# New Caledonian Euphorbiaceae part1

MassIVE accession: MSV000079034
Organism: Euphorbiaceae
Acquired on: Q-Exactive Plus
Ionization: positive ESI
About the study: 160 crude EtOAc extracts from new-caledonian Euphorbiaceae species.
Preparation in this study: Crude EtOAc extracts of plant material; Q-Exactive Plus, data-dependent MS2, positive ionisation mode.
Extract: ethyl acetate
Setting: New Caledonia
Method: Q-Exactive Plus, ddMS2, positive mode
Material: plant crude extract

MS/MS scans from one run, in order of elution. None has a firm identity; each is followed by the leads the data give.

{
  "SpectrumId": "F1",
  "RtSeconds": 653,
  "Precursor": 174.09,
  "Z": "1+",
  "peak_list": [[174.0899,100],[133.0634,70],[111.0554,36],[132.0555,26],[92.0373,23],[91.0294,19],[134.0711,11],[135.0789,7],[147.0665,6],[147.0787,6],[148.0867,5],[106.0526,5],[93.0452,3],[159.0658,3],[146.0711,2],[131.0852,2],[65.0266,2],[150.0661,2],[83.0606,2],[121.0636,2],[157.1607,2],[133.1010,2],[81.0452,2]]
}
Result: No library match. No confident formula. Fragments with one fitting formula: 134.0711 C7H8N3+, 132.0555 C7H6N3+.

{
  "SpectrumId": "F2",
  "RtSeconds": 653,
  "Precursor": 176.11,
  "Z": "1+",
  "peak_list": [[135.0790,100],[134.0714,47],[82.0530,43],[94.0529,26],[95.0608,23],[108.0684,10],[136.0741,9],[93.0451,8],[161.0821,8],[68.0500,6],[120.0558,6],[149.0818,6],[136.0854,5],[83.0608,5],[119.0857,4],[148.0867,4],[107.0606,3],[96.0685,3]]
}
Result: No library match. No confident formula.

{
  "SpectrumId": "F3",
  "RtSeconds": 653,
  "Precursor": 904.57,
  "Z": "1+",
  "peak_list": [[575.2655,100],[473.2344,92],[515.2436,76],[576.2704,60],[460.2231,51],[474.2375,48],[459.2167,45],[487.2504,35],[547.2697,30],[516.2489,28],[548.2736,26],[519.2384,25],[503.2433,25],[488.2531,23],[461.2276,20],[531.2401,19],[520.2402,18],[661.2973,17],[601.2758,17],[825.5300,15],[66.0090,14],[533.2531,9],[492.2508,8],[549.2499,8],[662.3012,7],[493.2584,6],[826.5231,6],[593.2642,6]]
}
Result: Best ion formula, uncertain: C55H75N4O7+. What was isolated is the M+1 isotope of that ion. Confidence 0.65.

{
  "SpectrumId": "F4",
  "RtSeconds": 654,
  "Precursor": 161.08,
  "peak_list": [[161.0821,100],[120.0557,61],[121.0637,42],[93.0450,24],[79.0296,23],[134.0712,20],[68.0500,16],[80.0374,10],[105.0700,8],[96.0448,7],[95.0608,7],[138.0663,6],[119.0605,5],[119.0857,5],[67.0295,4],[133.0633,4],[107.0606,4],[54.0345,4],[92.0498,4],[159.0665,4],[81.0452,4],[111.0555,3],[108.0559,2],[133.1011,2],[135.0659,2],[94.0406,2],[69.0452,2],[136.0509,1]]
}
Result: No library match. No confident formula. Fragments with one fitting formula: 107.0606 C6H7N2+, 96.0448 C5H6NO+, 95.0608 C5H7N2+, 93.0450 C5H5N2+, 92.0498 C6H6N+, 81.0452 C4H5N2+, 79.0296 C4H3N2+, 68.0500 C4H6N+, 67.0295 C3H3N2+, 54.0345 C3H4N+.

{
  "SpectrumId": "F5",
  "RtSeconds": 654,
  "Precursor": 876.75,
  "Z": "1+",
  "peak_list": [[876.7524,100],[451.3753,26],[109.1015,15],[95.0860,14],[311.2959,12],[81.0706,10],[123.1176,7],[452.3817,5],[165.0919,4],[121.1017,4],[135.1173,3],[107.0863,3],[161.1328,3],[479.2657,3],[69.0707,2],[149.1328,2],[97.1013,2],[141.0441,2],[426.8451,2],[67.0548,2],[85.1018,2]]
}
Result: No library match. No confident formula. Fragments with one fitting formula: 165.0919 C10H13O2+, 161.1328 C12H17+, 149.1328 C11H17+, 135.1173 C10H15+, 123.1176 C9H15+, 121.1017 C9H13+, 109.1015 C8H13+, 107.0863 C8H11+, 97.1013 C7H13+, 95.0860 C7H11+, 85.1018 C6H13+, 81.0706 C6H9+, 69.0707 C5H9+, 67.0548 C5H7+.

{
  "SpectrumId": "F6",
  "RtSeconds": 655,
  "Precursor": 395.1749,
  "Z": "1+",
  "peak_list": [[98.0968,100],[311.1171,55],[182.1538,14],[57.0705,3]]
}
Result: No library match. No confident formula. Fragments with one fitting formula: 98.0968 C6H12N+.

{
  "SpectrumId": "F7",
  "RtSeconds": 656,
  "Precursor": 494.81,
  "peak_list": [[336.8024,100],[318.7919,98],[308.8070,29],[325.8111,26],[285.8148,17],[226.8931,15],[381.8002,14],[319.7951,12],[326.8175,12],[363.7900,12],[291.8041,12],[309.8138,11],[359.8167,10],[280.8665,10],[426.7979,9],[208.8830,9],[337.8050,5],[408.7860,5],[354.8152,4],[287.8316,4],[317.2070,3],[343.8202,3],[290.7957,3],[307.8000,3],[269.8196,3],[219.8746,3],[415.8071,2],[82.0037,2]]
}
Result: Reads as inorganic or metal-containing ion. Confidence 0.80.

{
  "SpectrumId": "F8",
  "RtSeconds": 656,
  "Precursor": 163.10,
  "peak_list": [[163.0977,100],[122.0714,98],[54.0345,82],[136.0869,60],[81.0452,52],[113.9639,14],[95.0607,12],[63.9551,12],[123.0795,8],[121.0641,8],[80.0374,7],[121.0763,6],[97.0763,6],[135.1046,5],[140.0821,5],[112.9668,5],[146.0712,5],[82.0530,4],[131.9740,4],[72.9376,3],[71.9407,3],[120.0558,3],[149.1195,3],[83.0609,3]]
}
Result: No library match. No confident formula. Fragments with one fitting formula: 121.0763 C7H9N2+, 95.0607 C5H7N2+, 81.0452 C4H5N2+, 54.0345 C3H4N+.

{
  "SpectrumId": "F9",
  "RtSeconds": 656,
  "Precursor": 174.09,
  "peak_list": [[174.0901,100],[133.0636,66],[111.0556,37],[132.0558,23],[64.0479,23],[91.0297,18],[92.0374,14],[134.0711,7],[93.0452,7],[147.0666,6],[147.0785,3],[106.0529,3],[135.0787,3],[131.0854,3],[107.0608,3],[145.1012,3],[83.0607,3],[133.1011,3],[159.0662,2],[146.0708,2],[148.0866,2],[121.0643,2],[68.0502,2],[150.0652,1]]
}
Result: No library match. No confident formula. Fragments with one fitting formula: 147.0666 C7H7N4+, 134.0711 C7H8N3+, 132.0558 C7H6N3+.

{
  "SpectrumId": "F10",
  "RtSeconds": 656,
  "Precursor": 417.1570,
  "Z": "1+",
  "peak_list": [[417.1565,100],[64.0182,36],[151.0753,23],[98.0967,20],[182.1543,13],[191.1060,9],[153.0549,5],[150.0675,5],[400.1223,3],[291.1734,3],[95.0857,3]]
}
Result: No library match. No confident formula. Fragments with one fitting formula: 153.0549 C8H9O3+, 98.0967 C6H12N+, 95.0857 C7H11+, 64.0182 C4H2N+.

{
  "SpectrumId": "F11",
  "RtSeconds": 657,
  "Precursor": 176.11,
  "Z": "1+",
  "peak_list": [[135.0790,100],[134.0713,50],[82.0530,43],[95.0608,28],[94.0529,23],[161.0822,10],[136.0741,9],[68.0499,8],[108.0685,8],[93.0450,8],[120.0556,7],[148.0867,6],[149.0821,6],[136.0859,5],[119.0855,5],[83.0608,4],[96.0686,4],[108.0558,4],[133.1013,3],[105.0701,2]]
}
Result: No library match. No confident formula.

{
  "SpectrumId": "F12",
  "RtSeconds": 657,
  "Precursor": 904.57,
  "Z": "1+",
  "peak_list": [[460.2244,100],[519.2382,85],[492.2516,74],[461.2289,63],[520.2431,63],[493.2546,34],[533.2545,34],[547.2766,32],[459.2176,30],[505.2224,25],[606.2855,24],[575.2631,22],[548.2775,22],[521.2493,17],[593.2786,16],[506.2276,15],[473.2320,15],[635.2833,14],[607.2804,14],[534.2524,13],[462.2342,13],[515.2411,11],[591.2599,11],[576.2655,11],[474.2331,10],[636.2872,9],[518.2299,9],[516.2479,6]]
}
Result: Likely formula C55H74N4O7 ([M+H]+, ion C55H75N4O7+). Class: Tetrapyrroles and derivatives. What was isolated is the M+1 isotope of that ion. Confidence 0.81.

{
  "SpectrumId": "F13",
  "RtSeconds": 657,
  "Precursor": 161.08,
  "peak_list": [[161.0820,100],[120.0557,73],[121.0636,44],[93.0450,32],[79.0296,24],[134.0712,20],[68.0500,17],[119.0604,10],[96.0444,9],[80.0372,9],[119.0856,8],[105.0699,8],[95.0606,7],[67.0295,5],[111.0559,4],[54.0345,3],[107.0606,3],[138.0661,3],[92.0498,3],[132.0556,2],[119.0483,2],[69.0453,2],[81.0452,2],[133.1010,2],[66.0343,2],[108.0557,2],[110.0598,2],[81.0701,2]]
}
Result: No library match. No confident formula. Fragments with one fitting formula: 96.0444 C5H6NO+, 95.0606 C5H7N2+, 93.0450 C5H5N2+, 79.0296 C4H3N2+, 68.0500 C4H6N+, 67.0295 C3H3N2+.

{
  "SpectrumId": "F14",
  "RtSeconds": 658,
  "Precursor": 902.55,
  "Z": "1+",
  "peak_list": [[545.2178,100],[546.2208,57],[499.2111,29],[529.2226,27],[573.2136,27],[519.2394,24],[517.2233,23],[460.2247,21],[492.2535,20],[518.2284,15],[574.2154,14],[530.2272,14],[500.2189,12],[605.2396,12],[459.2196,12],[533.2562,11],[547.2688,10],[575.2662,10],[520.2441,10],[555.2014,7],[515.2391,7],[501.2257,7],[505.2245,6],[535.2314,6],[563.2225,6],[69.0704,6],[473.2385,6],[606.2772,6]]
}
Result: Likely formula C55H72N4O7 ([M+H]+, ion C55H73N4O7+). What was isolated is the M+1 isotope of that ion. Confidence 0.82.

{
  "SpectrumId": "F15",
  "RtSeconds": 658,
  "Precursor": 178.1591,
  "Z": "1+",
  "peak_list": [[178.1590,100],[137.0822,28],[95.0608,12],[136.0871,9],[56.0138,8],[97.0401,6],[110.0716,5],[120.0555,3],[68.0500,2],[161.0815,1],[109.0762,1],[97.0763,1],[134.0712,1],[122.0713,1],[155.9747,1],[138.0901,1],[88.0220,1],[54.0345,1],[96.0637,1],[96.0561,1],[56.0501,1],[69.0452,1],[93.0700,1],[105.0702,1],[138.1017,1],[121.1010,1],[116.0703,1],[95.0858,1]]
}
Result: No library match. No confident formula. Fragments with one fitting formula: 68.0500 C4H6N+.

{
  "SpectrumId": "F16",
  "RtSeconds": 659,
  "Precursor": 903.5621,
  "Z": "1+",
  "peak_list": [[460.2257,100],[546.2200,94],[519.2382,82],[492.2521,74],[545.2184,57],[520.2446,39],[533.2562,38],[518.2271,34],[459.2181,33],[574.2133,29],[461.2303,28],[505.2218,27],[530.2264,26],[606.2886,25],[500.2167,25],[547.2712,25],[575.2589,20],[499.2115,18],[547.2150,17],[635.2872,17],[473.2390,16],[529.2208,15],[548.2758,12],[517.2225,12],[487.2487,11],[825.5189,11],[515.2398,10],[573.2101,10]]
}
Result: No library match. No confident formula.

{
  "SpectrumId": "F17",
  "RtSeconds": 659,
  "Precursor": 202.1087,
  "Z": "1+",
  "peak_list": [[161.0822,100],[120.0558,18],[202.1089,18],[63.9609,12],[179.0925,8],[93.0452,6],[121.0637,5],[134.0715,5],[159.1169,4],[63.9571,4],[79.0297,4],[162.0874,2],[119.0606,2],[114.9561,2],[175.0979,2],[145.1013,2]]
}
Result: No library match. No confident formula. Fragments with one fitting formula: 161.0822 C8H9N4+, 120.0558 C6H6N3+, 93.0452 C5H5N2+.

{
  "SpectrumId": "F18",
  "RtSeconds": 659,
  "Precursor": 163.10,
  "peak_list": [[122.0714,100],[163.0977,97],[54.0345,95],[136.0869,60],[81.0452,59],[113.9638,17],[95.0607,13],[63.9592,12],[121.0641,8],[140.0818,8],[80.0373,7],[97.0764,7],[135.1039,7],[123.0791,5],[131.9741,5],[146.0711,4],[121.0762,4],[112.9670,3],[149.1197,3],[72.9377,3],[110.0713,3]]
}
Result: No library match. No confident formula. Fragments with one fitting formula: 95.0607 C5H7N2+, 81.0452 C4H5N2+, 54.0345 C3H4N+.

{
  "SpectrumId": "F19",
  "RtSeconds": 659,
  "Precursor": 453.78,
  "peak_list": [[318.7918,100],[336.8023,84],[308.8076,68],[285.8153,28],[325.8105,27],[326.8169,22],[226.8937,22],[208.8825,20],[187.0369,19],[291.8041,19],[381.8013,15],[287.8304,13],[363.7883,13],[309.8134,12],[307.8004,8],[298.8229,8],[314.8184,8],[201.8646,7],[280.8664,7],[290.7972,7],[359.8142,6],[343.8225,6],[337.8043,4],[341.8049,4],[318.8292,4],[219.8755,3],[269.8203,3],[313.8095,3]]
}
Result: Reads as inorganic or metal-containing ion. Confidence 0.80.
